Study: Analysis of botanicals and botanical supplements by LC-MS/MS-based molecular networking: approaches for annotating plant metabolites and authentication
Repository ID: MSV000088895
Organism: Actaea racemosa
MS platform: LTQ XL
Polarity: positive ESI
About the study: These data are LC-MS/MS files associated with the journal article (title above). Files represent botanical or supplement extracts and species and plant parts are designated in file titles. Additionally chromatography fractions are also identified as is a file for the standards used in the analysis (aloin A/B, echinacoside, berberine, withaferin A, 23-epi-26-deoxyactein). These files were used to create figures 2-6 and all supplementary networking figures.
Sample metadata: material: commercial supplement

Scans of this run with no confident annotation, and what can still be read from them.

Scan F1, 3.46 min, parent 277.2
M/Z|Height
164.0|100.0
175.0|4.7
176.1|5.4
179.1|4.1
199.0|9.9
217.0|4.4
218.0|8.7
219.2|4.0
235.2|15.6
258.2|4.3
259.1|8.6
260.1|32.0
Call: Best ion formula, uncertain: C17H25O3+. The call may need more than this one scan.

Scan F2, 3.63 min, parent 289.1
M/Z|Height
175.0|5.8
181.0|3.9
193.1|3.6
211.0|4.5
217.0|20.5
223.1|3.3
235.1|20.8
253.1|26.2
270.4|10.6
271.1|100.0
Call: Best ion formula, uncertain: C14H17N4O3+. The call may need more than this one scan.

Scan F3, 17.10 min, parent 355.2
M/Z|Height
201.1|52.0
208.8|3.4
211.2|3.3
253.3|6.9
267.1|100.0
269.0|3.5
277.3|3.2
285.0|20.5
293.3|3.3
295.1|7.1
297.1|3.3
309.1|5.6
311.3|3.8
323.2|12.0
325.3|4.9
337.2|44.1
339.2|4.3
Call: Best ion formula, uncertain: C16H35O6S+. The call may need more than this one scan.

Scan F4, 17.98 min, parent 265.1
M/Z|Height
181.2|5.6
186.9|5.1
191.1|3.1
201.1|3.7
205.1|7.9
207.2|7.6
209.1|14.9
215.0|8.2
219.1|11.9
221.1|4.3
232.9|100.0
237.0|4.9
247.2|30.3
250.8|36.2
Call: Best ion formula, uncertain: C13H13O6+. The call may need more than this one scan.

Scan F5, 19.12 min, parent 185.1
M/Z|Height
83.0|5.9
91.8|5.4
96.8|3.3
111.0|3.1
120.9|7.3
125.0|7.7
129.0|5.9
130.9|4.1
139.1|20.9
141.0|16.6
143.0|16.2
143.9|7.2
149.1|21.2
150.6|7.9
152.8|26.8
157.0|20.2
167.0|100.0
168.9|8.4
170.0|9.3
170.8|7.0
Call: Best ion formula, uncertain: C7H13N4O2+. The call may need more than this one scan.

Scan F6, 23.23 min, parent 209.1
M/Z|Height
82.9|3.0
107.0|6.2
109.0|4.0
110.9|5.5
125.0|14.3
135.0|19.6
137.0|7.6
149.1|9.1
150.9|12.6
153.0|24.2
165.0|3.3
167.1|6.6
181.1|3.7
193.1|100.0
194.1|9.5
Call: Best ion formula, uncertain: C12H14ClO+. The call may need more than this one scan.

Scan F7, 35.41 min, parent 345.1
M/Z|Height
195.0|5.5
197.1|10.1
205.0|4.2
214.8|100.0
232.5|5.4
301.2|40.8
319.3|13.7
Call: Best ion formula, uncertain: C14H17O10+. The call may need more than this one scan.
